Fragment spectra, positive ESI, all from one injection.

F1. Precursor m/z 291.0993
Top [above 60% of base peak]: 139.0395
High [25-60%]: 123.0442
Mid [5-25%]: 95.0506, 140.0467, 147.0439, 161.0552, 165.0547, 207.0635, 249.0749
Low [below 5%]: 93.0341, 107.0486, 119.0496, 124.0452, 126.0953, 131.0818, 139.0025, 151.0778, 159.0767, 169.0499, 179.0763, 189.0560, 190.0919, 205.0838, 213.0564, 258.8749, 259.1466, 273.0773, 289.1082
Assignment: Small ions: 139.0395 C7H7O3+, 123.0442 C7H7O2+. It comes off at 87 s.

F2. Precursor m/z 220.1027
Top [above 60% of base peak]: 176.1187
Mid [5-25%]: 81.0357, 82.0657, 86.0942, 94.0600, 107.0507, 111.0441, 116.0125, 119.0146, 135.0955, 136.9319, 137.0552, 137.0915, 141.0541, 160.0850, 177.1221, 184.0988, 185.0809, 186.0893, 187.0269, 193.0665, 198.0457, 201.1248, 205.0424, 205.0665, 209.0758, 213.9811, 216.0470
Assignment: Unassigned. It comes off at 35 s.

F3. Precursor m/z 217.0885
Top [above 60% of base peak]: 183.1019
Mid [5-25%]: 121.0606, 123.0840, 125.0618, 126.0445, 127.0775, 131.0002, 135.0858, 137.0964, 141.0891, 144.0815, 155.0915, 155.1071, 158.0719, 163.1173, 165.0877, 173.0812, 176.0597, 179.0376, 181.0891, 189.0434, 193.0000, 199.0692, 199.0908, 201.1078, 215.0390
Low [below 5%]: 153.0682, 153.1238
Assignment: Precursor loses H2S to 183.1019. Small ions: 155.1071 C9H15O2+, 137.0964 C9H13O+. It comes off at 87 s.

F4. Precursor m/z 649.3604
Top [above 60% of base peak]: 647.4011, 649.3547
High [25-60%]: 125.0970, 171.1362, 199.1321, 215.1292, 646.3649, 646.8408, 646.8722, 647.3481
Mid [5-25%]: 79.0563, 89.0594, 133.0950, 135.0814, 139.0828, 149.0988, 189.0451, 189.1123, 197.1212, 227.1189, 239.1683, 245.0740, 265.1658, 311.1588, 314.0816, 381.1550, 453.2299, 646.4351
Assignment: Small ions: 89.0594 C4H9O2+. It comes off at 291 s.

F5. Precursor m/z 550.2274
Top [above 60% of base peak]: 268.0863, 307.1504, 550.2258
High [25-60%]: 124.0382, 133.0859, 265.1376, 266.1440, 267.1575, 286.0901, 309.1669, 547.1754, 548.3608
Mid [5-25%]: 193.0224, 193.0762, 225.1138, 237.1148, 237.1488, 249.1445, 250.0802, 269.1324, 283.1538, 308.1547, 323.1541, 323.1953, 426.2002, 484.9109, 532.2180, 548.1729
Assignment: Precursor loses H2O to 532.2180. Small ions: 133.0859 C6H13O3+. It comes off at 178 s.

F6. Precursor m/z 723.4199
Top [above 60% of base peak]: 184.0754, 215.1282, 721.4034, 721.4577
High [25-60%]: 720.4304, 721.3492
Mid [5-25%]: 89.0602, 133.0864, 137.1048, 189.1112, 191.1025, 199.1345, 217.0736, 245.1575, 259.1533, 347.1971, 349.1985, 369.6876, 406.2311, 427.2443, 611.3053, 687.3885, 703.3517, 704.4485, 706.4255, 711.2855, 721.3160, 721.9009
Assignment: Small ions: 133.0864 C6H13O3+, 89.0602 C4H9O2+. It comes off at 280 s.

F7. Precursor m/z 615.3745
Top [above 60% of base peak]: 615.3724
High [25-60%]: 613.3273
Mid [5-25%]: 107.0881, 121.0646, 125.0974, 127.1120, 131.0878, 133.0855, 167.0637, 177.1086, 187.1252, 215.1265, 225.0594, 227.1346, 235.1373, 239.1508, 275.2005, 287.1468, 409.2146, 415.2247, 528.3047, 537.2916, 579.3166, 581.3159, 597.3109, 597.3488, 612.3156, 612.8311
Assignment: Small ions: 127.1120 C8H15O+, 121.0646 C8H9O+. It comes off at 270 s.

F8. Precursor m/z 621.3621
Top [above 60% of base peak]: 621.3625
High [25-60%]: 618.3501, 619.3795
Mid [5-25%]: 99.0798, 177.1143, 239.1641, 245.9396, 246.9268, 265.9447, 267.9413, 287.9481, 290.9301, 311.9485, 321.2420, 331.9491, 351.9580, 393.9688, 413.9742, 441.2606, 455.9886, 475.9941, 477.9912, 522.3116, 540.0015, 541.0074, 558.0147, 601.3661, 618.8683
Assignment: Best ion formula, uncertain: C34H53O10+. The call may need more than this one scan. Much of the strong signal is not assigned to this ion. It comes off at 262 s.

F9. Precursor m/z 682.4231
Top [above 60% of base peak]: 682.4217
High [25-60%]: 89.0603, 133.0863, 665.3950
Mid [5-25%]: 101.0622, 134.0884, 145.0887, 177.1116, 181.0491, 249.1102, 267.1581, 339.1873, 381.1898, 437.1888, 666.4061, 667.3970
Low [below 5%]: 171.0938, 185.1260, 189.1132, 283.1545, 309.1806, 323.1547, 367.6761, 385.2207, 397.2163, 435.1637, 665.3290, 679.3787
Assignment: Likely formula C29H60O16 ([M+NH4]+, ion C29H64NO16+). This scan alone may not settle the call. Confidence 0.71. It comes off at 165 s.
Peak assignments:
m/z 89.0603 C4H9O2+
m/z 133.0863 C6H13O3+
m/z 177.1116 C8H17O4+
m/z 181.0491 C9H9O4+
m/z 189.1132 C9H17O4+
m/z 283.1545 C15H23O5+
m/z 665.3950 C29H61O16+
m/z 682.4217 precursor

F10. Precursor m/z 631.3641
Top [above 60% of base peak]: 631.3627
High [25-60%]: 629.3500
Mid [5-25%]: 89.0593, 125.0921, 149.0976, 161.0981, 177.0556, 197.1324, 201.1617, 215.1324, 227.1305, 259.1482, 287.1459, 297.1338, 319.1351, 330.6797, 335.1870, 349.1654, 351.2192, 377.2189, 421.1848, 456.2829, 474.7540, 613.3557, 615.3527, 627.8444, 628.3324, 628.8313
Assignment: Precursor loses H2O to 613.3557. Small ions: 89.0593 C4H9O2+. It comes off at 259 s.

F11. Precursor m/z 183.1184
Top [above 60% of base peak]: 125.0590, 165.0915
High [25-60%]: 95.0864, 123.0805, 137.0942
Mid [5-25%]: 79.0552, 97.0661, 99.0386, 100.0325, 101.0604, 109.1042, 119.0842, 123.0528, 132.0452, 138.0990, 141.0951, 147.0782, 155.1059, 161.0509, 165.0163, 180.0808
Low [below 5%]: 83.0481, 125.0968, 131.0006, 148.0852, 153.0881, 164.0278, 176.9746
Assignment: Not annotated. It comes off at 87 s.

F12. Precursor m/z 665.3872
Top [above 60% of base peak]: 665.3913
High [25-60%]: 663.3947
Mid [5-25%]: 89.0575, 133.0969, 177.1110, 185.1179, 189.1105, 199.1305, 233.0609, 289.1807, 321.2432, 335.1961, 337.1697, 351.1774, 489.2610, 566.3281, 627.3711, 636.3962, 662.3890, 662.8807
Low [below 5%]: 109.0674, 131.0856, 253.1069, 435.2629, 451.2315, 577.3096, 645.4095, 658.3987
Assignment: Small ions: 133.0969 C5H13N2O2+, 131.0856 C10H11+. It comes off at 265 s.

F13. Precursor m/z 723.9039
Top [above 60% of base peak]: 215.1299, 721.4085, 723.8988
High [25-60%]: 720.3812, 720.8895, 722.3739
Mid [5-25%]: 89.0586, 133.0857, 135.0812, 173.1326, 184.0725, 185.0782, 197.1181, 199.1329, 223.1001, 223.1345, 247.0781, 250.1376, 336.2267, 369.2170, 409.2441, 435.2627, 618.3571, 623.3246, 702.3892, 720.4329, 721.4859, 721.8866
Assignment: Small ions: 173.1326 C13H17+, 133.0857 C6H13O3+. It comes off at 279 s.

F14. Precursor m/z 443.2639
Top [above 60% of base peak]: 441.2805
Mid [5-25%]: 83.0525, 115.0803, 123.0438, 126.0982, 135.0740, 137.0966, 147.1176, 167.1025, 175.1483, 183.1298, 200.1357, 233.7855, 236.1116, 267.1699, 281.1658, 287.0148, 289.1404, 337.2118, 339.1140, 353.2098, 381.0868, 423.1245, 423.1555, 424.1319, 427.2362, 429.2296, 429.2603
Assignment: Small ions: 137.0966 C9H13O+, 123.0438 C7H7O2+. It comes off at 246 s.

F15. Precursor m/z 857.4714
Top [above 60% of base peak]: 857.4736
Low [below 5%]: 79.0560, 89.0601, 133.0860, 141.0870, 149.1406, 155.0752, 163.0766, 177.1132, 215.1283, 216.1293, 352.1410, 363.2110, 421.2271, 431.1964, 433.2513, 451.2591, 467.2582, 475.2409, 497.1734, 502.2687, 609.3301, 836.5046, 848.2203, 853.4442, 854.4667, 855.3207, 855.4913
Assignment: Small ions: 133.0860 C6H13O3+, 89.0601 C4H9O2+. It comes off at 228 s.
